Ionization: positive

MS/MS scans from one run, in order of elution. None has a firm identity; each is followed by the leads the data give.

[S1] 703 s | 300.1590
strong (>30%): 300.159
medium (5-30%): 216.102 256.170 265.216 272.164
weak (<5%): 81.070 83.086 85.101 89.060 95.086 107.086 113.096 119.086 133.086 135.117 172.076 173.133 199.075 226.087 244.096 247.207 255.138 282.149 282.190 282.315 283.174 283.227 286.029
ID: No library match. No confident formula. Precursor loses H2O to 282.149, CO to 272.164, CO2 to 256.170, C4H8 to 244.096. Small ions: 135.117 C10H15+, 119.086 C9H11+, 95.086 C7H11+, 89.060 C4H9O2+, 85.101 C6H13+, 83.086 C6H11+, 81.070 C6H9+.

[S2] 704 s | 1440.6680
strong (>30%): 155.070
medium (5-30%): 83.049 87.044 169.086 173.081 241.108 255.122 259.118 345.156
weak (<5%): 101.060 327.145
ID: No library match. No confident formula. Small ions: 87.044 C4H7O2+, 83.049 C5H7O+.

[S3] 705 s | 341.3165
strong (>30%): 279.231 296.258 [C18H34NO2+ loss of C2H7N]
medium (5-30%): 81.070 [C6H9+] 83.086 [C6H11+] 93.070 [C7H9+] 95.086 [C7H11+] 97.101 [C7H13+] 107.086 [C8H11+] 109.101 [C8H13+] 121.101 [C9H13+] 123.117 [C9H15+] 133.101 [C10H13+] 135.117 [C10H15+] 137.133 [C10H17+] 141.127 [C9H17O+] 149.096 [C10H13O+] 149.133 [C11H17+] 151.148 [C11H19+] 153.127 [C10H17O+] 170.117 [C9H16NO2+] 183.138 [C11H19O2+] 233.226 [C17H29+] 243.211 251.237 [C17H31O+ loss of C3H10N2O] 261.221 305.246 323.200 323.259
ID: Tentative composition C20H41N2O2+. Another ion of the same compound would help confirm this.

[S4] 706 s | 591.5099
strong (>30%): 279.232 [C18H31O2+] 296.258 [C18H34NO2+]
medium (5-30%): 81.070 [C6H9+] 83.086 [C6H11+] 93.070 [C7H9+] 95.086 [C7H11+] 107.086 [C8H11+] 109.101 [C8H13+] 121.101 [C9H13+] 123.117 [C9H15+] 135.117 [C10H15+] 153.127 [C10H17O+] 170.118 [C9H16NO2+] 233.226 [C17H29+] 243.211 [C18H27+] 261.221 [C18H29O+]
weak (<5%): 79.054 97.101 133.101 135.080 137.133 [C10H17+] 149.096 149.132 [C11H17+] 151.148 153.091 163.148 167.107 251.237 [C17H31O+]
ID: Tentative composition C36H67N2O4+.

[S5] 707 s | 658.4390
strong (>30%): 75.044 [C3H7O2+] 85.029 [C4H5O2+] 91.039 [C3H7O3+] 93.055 [C3H9O3+] 145.050 [C6H9O4+] 163.060 [C6H11O5+] 317.305 [C19H41O3+]
medium (5-30%): 85.101 [C6H13+] 97.028 [C5H5O2+] 127.039 [C6H7O3+] 318.240 447.346 [C28H47O4+]
weak (<5%): 99.044 99.117 299.293 363.193 363.252 448.353
ID: Tentative composition C31H64NO13+.

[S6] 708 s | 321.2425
strong (>30%): 81.070 [C6H9+] 95.086 [C7H11+] 109.101 [C8H13+] 121.101 [C9H13+] 123.117 [C9H15+] 303.239
medium (5-30%): 79.054 [C6H7+] 83.086 [C6H11+] 93.070 [C7H9+] 105.070 [C8H9+] 107.049 [C7H7O+] 107.086 [C8H11+] 119.085 [C9H11+] 133.101 [C10H13+] 135.117 [C10H15+] 139.075 [C8H11O2+] 147.117 [C11H15+] 149.133 [C11H17+] 159.117 [C12H15+] 161.132 [C12H17+] 163.148 [C12H19+] 175.148 [C13H19+] 181.123 [C11H17O2+] 189.164 [C14H21+] 191.179 [C14H23+] 257.226 [C19H29+ loss of CH2O2 + H2O] 275.247 285.220 [C20H29O+ loss of 2 H2O]
ID: Likely formula C20H32O3 ([M+H]+, ion C20H33O3+).

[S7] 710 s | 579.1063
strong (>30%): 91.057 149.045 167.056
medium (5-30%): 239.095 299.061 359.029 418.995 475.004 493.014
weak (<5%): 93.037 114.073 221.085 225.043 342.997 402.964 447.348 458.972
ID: Reads as siloxane background ion.

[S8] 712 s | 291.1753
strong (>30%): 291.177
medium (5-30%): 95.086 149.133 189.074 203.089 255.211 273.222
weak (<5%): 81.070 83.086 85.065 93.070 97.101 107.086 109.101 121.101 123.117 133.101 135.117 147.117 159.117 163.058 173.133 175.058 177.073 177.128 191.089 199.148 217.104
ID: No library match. No confident formula. Small ions: 173.133 C13H17+, 159.117 C12H15+, 147.117 C11H15+, 133.101 C10H13+, 123.117 C9H15+, 121.101 C9H13+, 109.101 C8H13+, 107.086 C8H11+, 97.101 C7H13+, 95.086 C7H11+, 93.070 C7H9+, 85.065 C5H9O+, 83.086 C6H11+, 81.070 C6H9+.

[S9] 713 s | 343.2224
strong (>30%): 343.223
medium (5-30%): 81.070 95.086 105.034 109.101 163.075 325.215
weak (<5%): 83.086 85.065 93.070 97.101 107.085 119.085 121.101 123.117 133.101 135.117 137.132 141.127 145.101 171.117 255.102 281.152 307.204 307.264 325.125 325.162 325.174
ID: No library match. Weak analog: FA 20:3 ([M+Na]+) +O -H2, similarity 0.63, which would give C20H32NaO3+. Formula candidates: C20H32NaO3+ 0.08. Small ions: 171.117 C13H15+, 145.101 C11H13+, 137.132 C10H17+, 135.117 C10H15+, 133.101 C10H13+, 123.117 C9H15+, 121.101 C9H13+, 119.085 C9H11+, 109.101 C8H13+, 107.085 C8H11+, 97.101 C7H13+, 95.086 C7H11+, 93.070 C7H9+, 83.086 C6H11+, 81.070 C6H9+.

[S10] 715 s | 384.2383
strong (>30%): 83.086 [C6H11+] 101.096 [C6H13O+] 343.224
medium (5-30%): 81.070 [C6H9+] 95.085 [C7H11+] 109.101 [C8H13+] 249.112 331.263 343.172 349.273
weak (<5%): 93.070 [C7H9+] 107.086 119.086 121.101 [C9H13+] 123.117 135.117 193.123 321.279 348.294 366.248
ID: [M+NH4]+ of C20H30O6; best candidate, uncertain: Bis(2-butoxyethyl) phthalate, CCCCOCCOC(=O)c1ccccc1C(=O)OCCOCCCC.
Possible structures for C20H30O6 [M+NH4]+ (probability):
- Bis(2-butoxyethyl) phthalate, CCCCOCCOC(=O)c1ccccc1C(=O)OCCOCCCC (0.69)
- bis(2-butoxyethyl) benzene-1,4-dicarboxylate, CCCCOCCOC(=O)c1ccc(C(=O)OCCOCCCC)cc1 (0.04)
- something else (0.27)

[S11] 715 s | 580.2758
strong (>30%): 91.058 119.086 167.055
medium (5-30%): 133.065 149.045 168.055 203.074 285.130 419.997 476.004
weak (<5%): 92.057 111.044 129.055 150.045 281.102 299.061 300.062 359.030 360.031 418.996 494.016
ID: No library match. No confident formula. Small ions: 168.055 C10H6N3+, 119.086 C9H11+.

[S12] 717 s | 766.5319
strong (>30%): 89.060 [C4H9O2+] 133.086 [C6H13O3+] 291.232 [C19H31O2+]
medium (5-30%): 85.101 [C6H13+] 87.044 [C4H7O2+] 121.065 [C8H9O+] 131.070 [C6H11O3+] 147.080 [C10H11O+] 149.096 [C10H13O+] 163.111 [C11H15O+] 165.091 [C10H13O2+] 175.097 [C8H15O4+] 177.112 [C8H17O4+] 247.206 [C17H27O+] 335.259 [C21H35O3+] 749.507 [C39H73O13+ loss of NH3] 766.534 [C39H76NO13+ precursor]
weak (<5%): 117.091 135.080 191.107 [C12H15O2+] 193.122 209.117 211.133 219.122 221.139 273.221 289.252 447.351
ID: Tentatively CCCCCCCCCc1ccc(OCCOCCOCCOCCOCCOCCOCCOCCOCCOCCOCCOCCO)cc1 or a related isomer (C39H72O13, [M+NH4]+).
Possible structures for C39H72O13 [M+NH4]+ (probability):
- CCCCCCCCCc1ccc(OCCOCCOCCOCCOCCOCCOCCOCCOCCOCCOCCOCCO)cc1 (0.33)
- CCCCCCC(C)(C)c1ccc(OCCOCCOCCOCCOCCOCCOCCOCCOCCOCCOCCOCCO)cc1 (0.04)
- something else (0.63)

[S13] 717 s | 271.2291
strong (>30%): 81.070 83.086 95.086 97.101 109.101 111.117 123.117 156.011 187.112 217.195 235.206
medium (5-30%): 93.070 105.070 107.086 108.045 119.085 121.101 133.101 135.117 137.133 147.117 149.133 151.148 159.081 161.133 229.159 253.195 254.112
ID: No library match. No confident formula.

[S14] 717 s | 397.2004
strong (>30%): 119.086 [C9H11+]
medium (5-30%): 95.049 [C6H7O+] 101.023 [C4H5O3+] 107.086 [C8H11+] 133.065 [C9H9O+] 135.080 [C9H11O+] 207.102 [C12H15O3+] 263.128 [C15H19O4+]
weak (<5%): 83.049 [C5H7O+] 91.054 111.044 [C6H7O2+] 129.054 145.101 171.117 199.112 369.024
ID: Likely formula C24H28O5 ([M+H]+, ion C24H29O5+).

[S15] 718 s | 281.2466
strong (>30%): 264.097
medium (5-30%): 81.070 [C6H9+] 83.086 [C6H11+] 93.070 [C7H9+] 95.086 [C7H11+] 97.101 [C7H13+] 105.070 [C8H9+] 107.086 [C8H11+] 109.101 [C8H13+] 111.117 [C8H15+] 119.086 [C9H11+] 121.101 [C9H13+] 123.117 [C9H15+] 133.101 [C10H13+] 135.080 [C9H11O+] 135.117 [C10H15+] 137.132 [C10H17+] 147.117 [C11H15+] 149.133 [C11H17+] 161.133 163.148 [C12H19+] 175.148 231.211 [C17H27+ loss of CH6O2] 235.057 245.226 [C18H29+ loss of 2 H2O] 249.073 263.143 263.237 [C18H31O+ loss of H2O]
ID: The ion is C18H33O2+. Class: Fatty Acyls.

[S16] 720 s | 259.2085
strong (>30%): 259.209 [C15H31OS+ precursor]
medium (5-30%): 81.070 [C6H9+] 83.086 [C6H11+] 85.101 [C6H13+] 95.085 [C7H11+] 97.101 [C7H13+] 105.037 [C4H9OS+] 109.101 [C8H13+] 111.117 [C8H15+] 133.068 [C6H13OS+]
weak (<5%): 77.006 [C2H5OS+] 91.021 [C3H7OS+] 101.042 [C5H9S+] 107.086 [C8H11+] 115.058 [C6H11S+] 119.052 [C5H11OS+] 123.117 [C9H15+] 125.133 [C9H17+] 129.073 [C7H13S+] 135.117 [C10H15+] 137.133 [C10H17+] 147.083 [C7H15OS+] 149.133 163.148 [C12H19+ loss of C3H12OS] 231.251 241.123 241.159 241.197 [C15H29S+ loss of H2O]
ID: Likely formula C15H30OS ([M+H]+, ion C15H31OS+).

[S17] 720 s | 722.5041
strong (>30%): 89.060 [C4H9O2+] 133.086 [C6H13O3+] 291.231 [C19H31O2+]
medium (5-30%): 85.101 [C6H13+] 87.044 [C4H7O2+] 121.065 [C8H9O+] 131.070 [C6H11O3+] 135.080 [C9H11O+] 147.080 [C10H11O+] 149.096 [C10H13O+] 165.091 [C10H13O2+] 177.112 [C8H17O4+] 247.206 [C17H27O+] 335.258 [C21H35O3+] 705.482 [C37H69O12+ loss of NH3] 722.505 [C37H72NO12+ precursor]
weak (<5%): 91.054 93.070 163.111 [C11H15O+] 167.107 175.097 [C8H15O4+] 191.107 193.123 209.117 221.138 273.221 317.248 447.346
ID: Tentatively CCCCCCCCCc1ccc(OCCOCCOCCOCCOCCOCCOCCOCCOCCOCCOCCO)cc1 or a related isomer (C37H68O12, [M+NH4]+).
Possible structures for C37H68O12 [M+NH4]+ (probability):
- CCCCCCCCCc1ccc(OCCOCCOCCOCCOCCOCCOCCOCCOCCOCCOCCO)cc1 (0.37)
- CCCCCCC(C)(C)c1ccc(OCCOCCOCCOCCOCCOCCOCCOCCOCCOCCOCCO)cc1 (0.11)
- CCC(C)CCC(CC)c1ccc(OCCOCCOCCOCCOCCOCCOCCOCCOCCOCCOCCO)cc1 (0.06)
- something else (0.46)

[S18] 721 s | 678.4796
strong (>30%): 89.060 [C4H9O2+] 133.086 [C6H13O3+] 291.231 [C19H31O2+]
medium (5-30%): 85.101 [C6H13+] 87.044 [C4H7O2+] 121.065 [C8H9O+] 131.070 [C6H11O3+] 147.080 [C10H11O+] 149.096 [C10H13O+] 165.091 [C10H13O2+] 177.112 [C8H17O4+] 247.206 [C17H27O+] 335.258 [C21H35O3+] 661.453 [C35H65O11+ loss of NH3] 678.481 [C35H68NO11+ precursor]
weak (<5%): 93.070 135.080 163.112 167.107 175.097 [C8H15O4+] 191.107 193.122 209.117 [C12H17O3+] 211.133 221.138 273.221 447.347 535.311
ID: Tentatively CCCCCCCCCc1ccc(OCCOCCOCCOCCOCCOCCOCCOCCOCCOCCO)cc1 or a related isomer (C35H64O11, [M+NH4]+).
Possible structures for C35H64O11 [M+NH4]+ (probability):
- CCCCCCCCCc1ccc(OCCOCCOCCOCCOCCOCCOCCOCCOCCOCCO)cc1 (0.18)
- CCCCCCC(C)(C)c1ccc(OCCOCCOCCOCCOCCOCCOCCOCCOCCOCCO)cc1 (0.14)
- CC(C)CC(C)CC(C)c1ccc(OCCOCCOCCOCCOCCOCCOCCOCCOCCOCCO)cc1 (0.06)
- something else (0.62)

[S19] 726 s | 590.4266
strong (>30%): 89.060 133.086 291.231 [C19H31O2+]
medium (5-30%): 85.101 [C6H13+] 87.044 [C4H7O2+] 121.065 [C8H9O+] 131.070 [C6H11O3+] 147.080 [C10H11O+] 149.096 [C10H13O+] 165.091 [C10H13O2+] 177.112 209.117 [C12H17O3+] 247.205 [C17H27O+] 335.258 447.259 [C22H39O9+] 573.400 [C31H57O9+ loss of NH3]
weak (<5%): 93.070 135.080 [C9H11O+] 163.112 [C11H15O+] 167.107 175.096 191.107 193.122 221.138 235.133 273.221 447.347 590.430 [C31H60NO9+ precursor]
ID: Tentatively CCCCCCCCCc1ccc(OCCOCCOCCOCCOCCOCCOCCOCCO)cc1 or a related isomer (C31H56O9, [M+NH4]+). Class: Phenol ethers.
Possible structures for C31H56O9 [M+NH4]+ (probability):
- CCCCCCCCCc1ccc(OCCOCCOCCOCCOCCOCCOCCOCCO)cc1 (0.30)
- CCCCCCC(C)(C)c1ccc(OCCOCCOCCOCCOCCOCCOCCOCCO)cc1 (0.20)
- something else (0.50)
